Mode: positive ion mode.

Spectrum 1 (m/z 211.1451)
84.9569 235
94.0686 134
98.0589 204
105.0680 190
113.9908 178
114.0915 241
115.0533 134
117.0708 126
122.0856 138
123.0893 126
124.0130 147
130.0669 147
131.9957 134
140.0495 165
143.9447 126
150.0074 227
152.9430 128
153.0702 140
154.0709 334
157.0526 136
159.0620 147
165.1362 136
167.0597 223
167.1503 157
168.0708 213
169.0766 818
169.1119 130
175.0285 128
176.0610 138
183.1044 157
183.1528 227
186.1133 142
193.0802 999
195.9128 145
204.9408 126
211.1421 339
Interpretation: Ion formula probably C11H19N2O2+. The call may need more than this one scan. Much of the strong signal is not assigned to this ion. Retention 6.1 min.

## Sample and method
The study covers: Staphylococcus aureus, Staphylococcus haemolyticus, Acinetobacter pittii, Pantoea conspicua
MS platform: maXis
Study design: Bacterial isolates from the International Space Station were extracted with 50% methanol and profiled by C18 LC-MS/MS in positive mode. The study pairs metabolomic data with metagenomes of each isolate. Runs include isolate samples, solvent and resuspension buffer blanks.
This injection: extract: 50% methanol; material: bacterial isolate extract; method: C18 reversed phase, positive mode, maXis Impact
Title: Metabolome vs Metagenome Project
